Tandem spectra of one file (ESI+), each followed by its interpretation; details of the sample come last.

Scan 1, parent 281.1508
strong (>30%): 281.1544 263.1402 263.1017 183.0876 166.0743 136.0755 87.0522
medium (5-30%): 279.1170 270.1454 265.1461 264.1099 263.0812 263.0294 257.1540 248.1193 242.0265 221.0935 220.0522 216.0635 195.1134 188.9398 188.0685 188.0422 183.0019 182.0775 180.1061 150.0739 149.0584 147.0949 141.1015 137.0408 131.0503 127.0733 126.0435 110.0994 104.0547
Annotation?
Neutral losses: H2O to 263.1402. Fragments with one fitting formula: 136.0755 C8H10NO+. RT 1.3 min.

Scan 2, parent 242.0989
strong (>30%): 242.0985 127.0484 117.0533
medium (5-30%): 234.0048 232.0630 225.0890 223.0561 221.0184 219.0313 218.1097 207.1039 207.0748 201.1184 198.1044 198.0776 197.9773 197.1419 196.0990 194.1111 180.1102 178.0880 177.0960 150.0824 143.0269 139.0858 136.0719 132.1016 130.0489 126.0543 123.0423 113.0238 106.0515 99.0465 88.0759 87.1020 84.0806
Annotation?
Tentative composition C9H17NNaO5+. Another ion of the same compound would help confirm this. RT 1.3 min.

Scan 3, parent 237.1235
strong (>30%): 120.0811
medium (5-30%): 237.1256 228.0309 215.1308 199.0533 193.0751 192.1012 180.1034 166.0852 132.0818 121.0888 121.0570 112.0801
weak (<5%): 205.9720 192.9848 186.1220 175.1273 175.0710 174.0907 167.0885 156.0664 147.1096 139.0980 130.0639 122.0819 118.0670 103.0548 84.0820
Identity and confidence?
C12H17N2O3+; most likely C12H16N2O3 as [M+H]+. No structure assigned. Class: Carboxylic acids and derivatives. RT 1.3 min.
Assigned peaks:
  103.0548: C8H7+
  120.0811: C8H10N+
  121.0888: C8H11N+•
  122.0819: C4H12NO3+
  156.0664: C7H10NO3+
  174.0907: C11H12NO+
  192.1012: C11H14NO2+
  237.1256: precursor

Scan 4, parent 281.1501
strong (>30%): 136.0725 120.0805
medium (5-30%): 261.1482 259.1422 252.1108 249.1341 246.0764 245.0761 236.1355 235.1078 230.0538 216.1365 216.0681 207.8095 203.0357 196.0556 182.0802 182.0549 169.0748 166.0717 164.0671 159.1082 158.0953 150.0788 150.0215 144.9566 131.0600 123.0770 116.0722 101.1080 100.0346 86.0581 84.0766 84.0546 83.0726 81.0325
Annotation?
Neutral losses: C2H6O to 235.1078. Fragments with one fitting formula: 131.0600 C8H7N2+, 120.0805 C8H10N+. RT 1.3 min.

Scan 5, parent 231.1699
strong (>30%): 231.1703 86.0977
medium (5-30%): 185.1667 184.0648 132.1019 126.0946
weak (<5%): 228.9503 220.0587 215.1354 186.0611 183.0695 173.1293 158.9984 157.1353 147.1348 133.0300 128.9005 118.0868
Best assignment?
C11H23N2O3+; most likely C11H22N2O3 as [M+H]+. No structure assigned. RT 1.3 min.

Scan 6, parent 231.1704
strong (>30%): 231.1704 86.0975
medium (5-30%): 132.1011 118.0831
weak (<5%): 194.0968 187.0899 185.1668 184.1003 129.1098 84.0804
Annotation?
C11H23N2O3+; most likely C11H22N2O3 as [M+H]+. No structure assigned. RT 1.4 min.

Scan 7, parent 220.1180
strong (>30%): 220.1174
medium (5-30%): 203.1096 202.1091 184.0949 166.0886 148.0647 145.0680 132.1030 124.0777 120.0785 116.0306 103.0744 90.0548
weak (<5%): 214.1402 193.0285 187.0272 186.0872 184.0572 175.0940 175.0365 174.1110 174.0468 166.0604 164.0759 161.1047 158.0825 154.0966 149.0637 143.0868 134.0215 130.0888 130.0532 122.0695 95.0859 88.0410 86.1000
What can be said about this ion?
Composition C9H18NO5+; not identified further. RT 1.4 min.

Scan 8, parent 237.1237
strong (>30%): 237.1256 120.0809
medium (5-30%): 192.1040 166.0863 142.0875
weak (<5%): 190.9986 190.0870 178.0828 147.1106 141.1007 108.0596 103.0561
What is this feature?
C12H17N2O3+; most likely C12H16N2O3 as [M+H]+. No structure assigned. Class: Carboxylic acids and derivatives. RT 1.4 min.
Assigned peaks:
  120.0809: C8H10N+
  166.0863: C9H12NO2+
  190.0870: C11H12NO2+
  237.1256: precursor
Chance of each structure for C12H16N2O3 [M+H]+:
  Ala-phe, CC(N)C(=O)NC(Cc1ccccc1)C(=O)O: 15%
  beta-Ala-Phe, NCCC(=O)NC(Cc1ccccc1)C(=O)O: 12%
  none of these: 73%

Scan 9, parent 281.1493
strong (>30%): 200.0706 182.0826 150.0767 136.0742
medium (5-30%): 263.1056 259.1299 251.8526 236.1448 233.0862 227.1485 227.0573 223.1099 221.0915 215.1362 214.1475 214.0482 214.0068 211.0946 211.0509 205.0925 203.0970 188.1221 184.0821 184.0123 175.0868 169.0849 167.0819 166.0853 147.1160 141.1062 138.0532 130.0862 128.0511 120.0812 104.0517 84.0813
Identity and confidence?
Fragments with one fitting formula: 167.0819 C8H11N2O2+, 130.0862 C6H12NO2+, 120.0812 C8H10N+, 84.0813 C5H10N+. RT 1.4 min.

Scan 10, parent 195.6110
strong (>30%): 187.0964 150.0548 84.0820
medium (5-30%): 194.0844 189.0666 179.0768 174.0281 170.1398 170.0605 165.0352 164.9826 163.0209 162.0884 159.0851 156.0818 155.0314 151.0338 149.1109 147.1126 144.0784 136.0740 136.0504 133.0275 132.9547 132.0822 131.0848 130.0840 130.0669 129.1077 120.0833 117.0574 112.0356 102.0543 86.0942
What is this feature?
Not annotated. RT 1.4 min.

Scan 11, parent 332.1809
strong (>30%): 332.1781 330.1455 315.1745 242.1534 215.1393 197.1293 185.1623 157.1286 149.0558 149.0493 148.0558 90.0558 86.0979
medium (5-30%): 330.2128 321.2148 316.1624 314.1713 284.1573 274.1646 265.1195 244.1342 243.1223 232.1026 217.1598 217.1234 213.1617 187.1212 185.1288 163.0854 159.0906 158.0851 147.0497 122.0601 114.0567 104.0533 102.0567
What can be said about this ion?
Neutral losses: H2O to 314.1713. Fragments with one fitting formula: 122.0601 C7H8NO+. RT 1.4 min.

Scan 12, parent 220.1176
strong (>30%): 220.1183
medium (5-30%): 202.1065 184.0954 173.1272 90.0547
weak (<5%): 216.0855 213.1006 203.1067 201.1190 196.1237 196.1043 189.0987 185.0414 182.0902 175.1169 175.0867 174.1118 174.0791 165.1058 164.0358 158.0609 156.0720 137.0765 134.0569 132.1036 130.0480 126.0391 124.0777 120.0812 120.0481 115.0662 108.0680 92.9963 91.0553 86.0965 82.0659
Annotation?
Composition C9H18NO5+; not identified further. RT 1.4 min.

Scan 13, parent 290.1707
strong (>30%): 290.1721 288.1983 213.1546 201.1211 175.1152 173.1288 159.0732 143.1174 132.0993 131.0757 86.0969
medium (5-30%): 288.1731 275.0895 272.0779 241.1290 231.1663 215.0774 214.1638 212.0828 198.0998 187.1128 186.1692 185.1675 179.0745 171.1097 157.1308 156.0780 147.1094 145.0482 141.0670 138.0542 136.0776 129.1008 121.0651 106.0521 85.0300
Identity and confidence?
Tentative composition C12H24N3O5+. A better scan would help confirm this. RT 1.4 min.

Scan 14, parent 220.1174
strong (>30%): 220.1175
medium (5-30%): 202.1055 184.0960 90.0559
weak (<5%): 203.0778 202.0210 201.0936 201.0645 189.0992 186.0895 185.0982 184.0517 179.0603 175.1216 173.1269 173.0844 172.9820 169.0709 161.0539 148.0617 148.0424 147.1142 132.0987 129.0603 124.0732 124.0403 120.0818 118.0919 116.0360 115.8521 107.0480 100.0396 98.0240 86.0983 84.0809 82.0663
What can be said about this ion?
Tentative composition C9H18NO5+. RT 1.4 min.

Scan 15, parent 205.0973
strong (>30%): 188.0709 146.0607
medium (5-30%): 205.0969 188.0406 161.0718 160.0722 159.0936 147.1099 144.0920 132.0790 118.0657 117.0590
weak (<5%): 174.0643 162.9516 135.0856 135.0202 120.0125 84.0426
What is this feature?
C11H13N2O2+; most likely C11H12N2O2 as [M+H]+. No structure assigned. RT 1.4 min.
Assigned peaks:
  118.0657: C8H8N+
  146.0607: C9H8NO+
  161.0718: C9H9N2O+
  188.0709: C11H10NO2+
  205.0969: precursor
Chance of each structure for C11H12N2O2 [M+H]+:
  Tryptophan, NC(Cc1c[nH]c2ccccc12)C(=O)O: 35%
  none of these: 65%

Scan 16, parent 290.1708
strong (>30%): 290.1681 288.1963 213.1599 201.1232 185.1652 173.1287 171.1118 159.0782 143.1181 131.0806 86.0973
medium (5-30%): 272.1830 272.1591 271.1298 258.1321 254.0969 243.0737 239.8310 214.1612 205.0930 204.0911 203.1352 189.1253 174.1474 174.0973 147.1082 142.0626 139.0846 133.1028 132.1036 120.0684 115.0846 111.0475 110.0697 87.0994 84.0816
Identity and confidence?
Fragments with one fitting formula: 173.1287 C8H17N2O2+, 143.1181 C7H15N2O+. RT 1.4 min.

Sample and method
Source: Mus musculus
Acquired on: maXis
Treatment: poly I:C, no Streptococcus
Material: cecum
Title: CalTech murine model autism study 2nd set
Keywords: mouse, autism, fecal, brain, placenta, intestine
